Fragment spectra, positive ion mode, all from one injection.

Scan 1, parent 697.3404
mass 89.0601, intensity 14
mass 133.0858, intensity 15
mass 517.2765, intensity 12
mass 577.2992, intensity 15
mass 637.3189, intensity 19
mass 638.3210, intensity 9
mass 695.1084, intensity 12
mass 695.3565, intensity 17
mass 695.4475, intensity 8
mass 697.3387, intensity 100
Ion formula probably C33H54NaO14+. This scan alone may not settle the call. It comes off at 6.1 min.

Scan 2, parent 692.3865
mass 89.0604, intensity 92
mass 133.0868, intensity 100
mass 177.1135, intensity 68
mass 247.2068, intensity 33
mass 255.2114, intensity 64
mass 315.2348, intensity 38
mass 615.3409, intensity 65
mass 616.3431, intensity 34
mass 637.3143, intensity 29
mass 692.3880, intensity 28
Ion formula probably C33H58NO14+. This scan alone may not settle the call. It comes off at 6.1 min.

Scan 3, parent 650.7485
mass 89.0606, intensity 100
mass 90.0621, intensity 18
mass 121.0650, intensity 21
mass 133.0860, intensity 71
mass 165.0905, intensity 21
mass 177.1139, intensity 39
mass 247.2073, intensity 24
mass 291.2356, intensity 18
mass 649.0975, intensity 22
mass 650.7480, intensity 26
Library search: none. No formula scored well. Low-mass fragments fit 121.0650 C8H9O+. It comes off at 6.1 min.

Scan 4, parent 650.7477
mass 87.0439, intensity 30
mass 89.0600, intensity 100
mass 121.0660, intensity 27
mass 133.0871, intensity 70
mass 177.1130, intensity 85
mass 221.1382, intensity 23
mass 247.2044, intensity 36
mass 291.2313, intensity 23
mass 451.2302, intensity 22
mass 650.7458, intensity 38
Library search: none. No formula scored well. Low-mass fragments fit 89.0600 C4H9O2+, 87.0439 C4H7O2+. Often a marker: 89.0600 (polyethylene glycol unit); isomers are possible. It comes off at 6.1 min.

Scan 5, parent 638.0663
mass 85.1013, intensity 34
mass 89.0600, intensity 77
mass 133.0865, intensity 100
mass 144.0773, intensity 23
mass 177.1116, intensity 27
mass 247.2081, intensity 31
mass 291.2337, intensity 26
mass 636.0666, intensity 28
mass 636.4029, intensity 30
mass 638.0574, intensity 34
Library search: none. No formula scored well. Low-mass fragments fit 144.0773 C5H10N3O2+, 89.0600 C4H9O2+, 85.1013 C6H13+. Often a marker: 89.0600 (polyethylene glycol unit); isomers are possible. It comes off at 6.1 min.

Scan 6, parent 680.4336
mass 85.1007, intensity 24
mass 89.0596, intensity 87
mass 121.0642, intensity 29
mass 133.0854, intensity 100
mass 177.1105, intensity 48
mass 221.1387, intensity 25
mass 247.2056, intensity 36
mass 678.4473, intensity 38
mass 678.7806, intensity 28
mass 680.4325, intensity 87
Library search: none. No formula scored well. Low-mass fragments fit 89.0596 C4H9O2+. Often a marker: 89.0596 (polyethylene glycol unit); isomers are possible. It comes off at 6.1 min.

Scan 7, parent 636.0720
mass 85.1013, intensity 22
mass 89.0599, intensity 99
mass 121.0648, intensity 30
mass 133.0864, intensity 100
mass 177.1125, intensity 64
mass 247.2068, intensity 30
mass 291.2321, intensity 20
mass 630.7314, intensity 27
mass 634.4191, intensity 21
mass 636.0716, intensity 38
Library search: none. No formula scored well. Low-mass fragments fit 121.0648 C8H9O+, 89.0599 C4H9O2+, 85.1013 C6H13+. Often a marker: 89.0599 (polyethylene glycol unit); isomers are possible. It comes off at 6.1 min.

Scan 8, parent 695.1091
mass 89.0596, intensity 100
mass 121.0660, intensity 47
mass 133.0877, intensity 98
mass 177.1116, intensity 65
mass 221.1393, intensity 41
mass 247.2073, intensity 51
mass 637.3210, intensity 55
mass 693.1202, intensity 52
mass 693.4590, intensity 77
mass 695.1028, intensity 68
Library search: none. No formula scored well. Low-mass fragments fit 89.0596 C4H9O2+. Often a marker: 89.0596 (polyethylene glycol unit); isomers are possible. It comes off at 6.1 min.

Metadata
Organism: Homo sapiens
Mass spectrometer: maXis impact HD
Study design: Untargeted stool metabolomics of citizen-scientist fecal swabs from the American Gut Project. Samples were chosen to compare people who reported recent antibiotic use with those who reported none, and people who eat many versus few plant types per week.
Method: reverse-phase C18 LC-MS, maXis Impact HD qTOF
Material: stool (fecal swab)
Extract: 90% ethanol-water
Project: American Gut Phase 1 - Metabolomics
